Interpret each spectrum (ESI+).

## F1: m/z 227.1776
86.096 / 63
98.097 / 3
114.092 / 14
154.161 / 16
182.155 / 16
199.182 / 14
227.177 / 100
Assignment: Assigned ions: 199.182 C11H23N2O+, 182.155 C11H20NO+, 154.161 C10H20N+, 86.096 C5H12N+. [M+H]+ of C12H22N2O2; a weak lead is Cyclo(L-leucyl-leucyl), CC(C)CC1NC(=O)C(CC(C)C)NC1=O or something close to it. Class: Carboxylic acids and derivatives. Retention time: 5.8 min.
Structure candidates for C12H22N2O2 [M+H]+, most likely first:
- Cyclo(L-leucyl-leucyl), CC(C)CC1NC(=O)C(CC(C)C)NC1=O (0.51)
- Cyclo-(Leu-Ile), CCC(C)C1N=C(O)C(CC(C)C)N=C1O (0.04)
- not listed (0.45)

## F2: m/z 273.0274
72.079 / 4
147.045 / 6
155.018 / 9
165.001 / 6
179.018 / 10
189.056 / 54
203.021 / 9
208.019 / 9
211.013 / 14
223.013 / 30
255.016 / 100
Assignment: Reads as metal adduct ion. Retention time: 6.4 min.

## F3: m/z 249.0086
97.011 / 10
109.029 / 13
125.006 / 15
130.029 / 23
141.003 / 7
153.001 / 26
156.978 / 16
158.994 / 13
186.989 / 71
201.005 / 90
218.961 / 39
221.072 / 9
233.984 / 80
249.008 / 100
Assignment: Fragment formulas: 218.961 C7H7O2S3+, 186.989 C7H7O2S2+, 156.978 C6H5OS2+, 153.001 C7H5O2S+. [M+H]+ of C9H12O2S3; a weak lead is CSc1cc(O)c(SC)c(SC)c1O or something close to it. Retention time: 8.1 min.
Structure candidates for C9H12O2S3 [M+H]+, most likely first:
- CSc1cc(O)c(SC)c(SC)c1O (0.32)
- not listed (0.68)

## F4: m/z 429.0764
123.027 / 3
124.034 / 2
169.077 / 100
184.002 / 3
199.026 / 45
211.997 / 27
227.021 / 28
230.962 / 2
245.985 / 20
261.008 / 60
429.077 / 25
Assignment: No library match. No confident formula. Retention time: 8.3 min.

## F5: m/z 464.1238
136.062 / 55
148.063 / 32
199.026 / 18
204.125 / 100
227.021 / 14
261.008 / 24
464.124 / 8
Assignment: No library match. No confident formula. Retention time: 8.8 min.

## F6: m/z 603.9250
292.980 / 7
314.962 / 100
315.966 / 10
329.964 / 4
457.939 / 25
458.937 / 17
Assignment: Reads as inorganic or metal-containing ion. Retention time: 10.8 min.

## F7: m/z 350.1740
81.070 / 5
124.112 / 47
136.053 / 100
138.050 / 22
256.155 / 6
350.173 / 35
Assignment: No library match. Formula candidates: C14H28N3O5S+ (100% of fragment height). Fragments with one fitting formula: 124.112 C8H14N+. Retention time: 11.5 min.

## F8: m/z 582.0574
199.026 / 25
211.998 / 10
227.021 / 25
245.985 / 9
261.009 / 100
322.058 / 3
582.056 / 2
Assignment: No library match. Formula candidates: C19H20NO20+ (100% of fragment height). Retention time: 13.6 min.

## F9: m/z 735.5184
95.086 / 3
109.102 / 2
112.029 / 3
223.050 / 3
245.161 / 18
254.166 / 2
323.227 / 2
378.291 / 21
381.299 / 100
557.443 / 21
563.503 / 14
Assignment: Ion formula probably C39H76O10P+. Retention time: 16.3 min.

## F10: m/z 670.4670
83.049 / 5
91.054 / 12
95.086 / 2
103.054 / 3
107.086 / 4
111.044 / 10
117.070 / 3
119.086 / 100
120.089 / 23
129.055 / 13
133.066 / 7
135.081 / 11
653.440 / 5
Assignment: Fragments: 135.081 C9H11O+, 133.066 C9H9O+, 129.055 C6H9O3+, 119.086 C9H11+, 111.044 C6H7O2+, 91.054 C7H7+. Ion formula probably C40H64NO7+. Retention time: 19.5 min.

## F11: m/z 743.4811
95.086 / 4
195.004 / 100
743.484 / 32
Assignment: Likely formula C38H73O10P ([M+Na]+, ion C38H73NaO10P+). Class: Glycerophospholipids. Retention time: 22.4 min.

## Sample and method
Sample origin: Burkholderia cenocepacia
MS platform: impact II
Treatment: vehicle (DMSO)
Medium: LB
Time: 24 h
Strain: J2315
Extract: ethyl acetate liquid-liquid
Dataset: Burkholderia trimethoprim SCFM2vsLB
